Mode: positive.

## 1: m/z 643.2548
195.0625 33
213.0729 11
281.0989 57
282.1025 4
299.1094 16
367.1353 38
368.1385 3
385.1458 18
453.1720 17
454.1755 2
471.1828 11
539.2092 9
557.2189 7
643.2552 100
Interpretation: [M+Na]+ of C28H44O15, probably CC(O)CC(=O)OC(C)CC(=O)OC(C)CC(=O)OC(C)CC(=O)OC(C)CC(=O)OC(C)CC(=O)OC(C)CC(=O)O. Likely class: Carboxylic acids and derivatives. RT = 5.3 min.
Assigned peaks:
- 643.2552: precursor
- 557.2189: C24H38NaO13+
- 471.1828: C20H32NaO11+
- 453.1720: C20H30NaO10+
- 385.1458: C16H26NaO9+
- 367.1353: C16H24NaO8+
- 299.1094: C12H20NaO7+
- 281.0989: C12H18NaO6+
- 213.0729: C8H14NaO5+
- 195.0625: C8H12NaO4+
Structure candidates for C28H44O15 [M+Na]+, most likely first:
- CC(O)CC(=O)OC(C)CC(=O)OC(C)CC(=O)OC(C)CC(=O)OC(C)CC(=O)OC(C)CC(=O)OC(C)CC(=O)O, p=0.80
- other, p=0.20

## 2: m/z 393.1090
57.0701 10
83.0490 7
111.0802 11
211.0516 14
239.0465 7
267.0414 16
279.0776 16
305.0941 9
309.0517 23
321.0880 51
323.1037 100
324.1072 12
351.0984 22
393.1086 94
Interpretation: Mass differences fit C2H2O to 351.0984. Small ions: 111.0802 C7H11O+, 83.0490 C5H7O+, 57.0701 C4H9+. Formula: undetermined. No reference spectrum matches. RT = 5.3 min

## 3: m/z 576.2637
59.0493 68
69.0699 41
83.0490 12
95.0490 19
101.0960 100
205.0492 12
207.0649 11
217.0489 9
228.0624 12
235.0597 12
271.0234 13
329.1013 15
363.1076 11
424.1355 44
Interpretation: Small ions: 101.0960 C6H13O+, 95.0490 C6H7O+, 83.0490 C5H7O+, 69.0699 C5H9+, 59.0493 C3H7O+. Formula: undetermined. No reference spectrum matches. RT = 5.3 min

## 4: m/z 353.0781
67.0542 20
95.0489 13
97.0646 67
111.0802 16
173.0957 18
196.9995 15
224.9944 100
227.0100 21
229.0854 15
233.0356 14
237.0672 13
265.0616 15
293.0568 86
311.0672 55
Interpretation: Best ion formula, uncertain: C17H18ClO6+. RT = 5.3 min.
Assigned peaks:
- 311.0672: C15H16ClO5+
- 293.0568: C15H14ClO4+
- 265.0616: C14H14ClO3+
- 237.0672: C13H14ClO2+
- 233.0356: C13H10ClO2+
- 229.0854: C14H13O3+
- 227.0100: C10H8ClO4+
- 224.9944: C10H6ClO4+
- 196.9995: C9H6ClO3+
- 173.0957: C12H13O+
- 111.0802: C7H11O+
- 97.0646: C6H9O+
- 95.0489: C6H7O+
- 67.0542: C5H7+

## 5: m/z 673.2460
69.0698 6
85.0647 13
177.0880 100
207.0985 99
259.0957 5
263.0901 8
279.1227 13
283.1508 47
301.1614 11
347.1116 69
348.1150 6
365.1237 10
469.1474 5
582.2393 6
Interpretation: Small ions: 85.0647 C5H9O+, 69.0698 C5H9+. Formula candidates: C32H42NaO14+ (94% of fragment height). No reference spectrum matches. RT = 5.3 min

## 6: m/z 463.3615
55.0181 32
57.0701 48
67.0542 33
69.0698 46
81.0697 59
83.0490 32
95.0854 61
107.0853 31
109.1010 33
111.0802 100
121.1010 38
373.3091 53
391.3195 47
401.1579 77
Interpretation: Ion C25H51O7+, likely [M+H]+ of C25H50O7; structure open. RT = 5.2 min.
Assigned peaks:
- 391.3195: C25H43O3+
- 373.3091: C25H41O2+
- 121.1010: C9H13+
- 111.0802: C7H11O+
- 109.1010: C8H13+
- 107.0853: C8H11+
- 95.0854: C7H11+
- 83.0490: C5H7O+
- 81.0697: C6H9+
- 69.0698: C5H9+
- 67.0542: C5H7+
- 57.0701: C4H9+
- 55.0181: C3H3O+

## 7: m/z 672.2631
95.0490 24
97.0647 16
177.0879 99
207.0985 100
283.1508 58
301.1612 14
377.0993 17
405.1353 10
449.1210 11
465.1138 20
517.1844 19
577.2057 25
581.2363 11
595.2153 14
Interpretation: Best ion formula, uncertain: C34H42NO13+. Another ion of the same compound would help confirm this. Some main peaks are unassigned, so the spectrum may be mixed. RT = 5.3 min

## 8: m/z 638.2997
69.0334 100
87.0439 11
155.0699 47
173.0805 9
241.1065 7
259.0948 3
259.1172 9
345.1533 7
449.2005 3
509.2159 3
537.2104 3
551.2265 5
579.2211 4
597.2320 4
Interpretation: [M+NH4]+ of C28H44O15, probably CC(O)CC(=O)OC(C)CC(=O)OC(C)CC(=O)OC(C)CC(=O)OC(C)CC(=O)OC(C)CC(=O)OC(C)CC(=O)O. Likely class: Carboxylic acids and derivatives. RT = 5.3 min.
Assigned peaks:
- 345.1533: C16H25O8+
- 259.1172: C12H19O6+
- 241.1065: C12H17O5+
- 173.0805: C8H13O4+
- 155.0699: C8H11O3+
- 87.0439: C4H7O2+
- 69.0334: C4H5O+
Structure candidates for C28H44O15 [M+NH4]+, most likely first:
- CC(O)CC(=O)OC(C)CC(=O)OC(C)CC(=O)OC(C)CC(=O)OC(C)CC(=O)OC(C)CC(=O)OC(C)CC(=O)O, p=0.76
- other, p=0.24

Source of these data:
Species: Alternaria
Acquired on: Q Exactive
This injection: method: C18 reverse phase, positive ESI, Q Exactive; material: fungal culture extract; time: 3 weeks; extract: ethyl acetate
Title: Chemical and Genetic Fungal Diversity
Keywords: LCMS, ALTERNARIA
MassIVE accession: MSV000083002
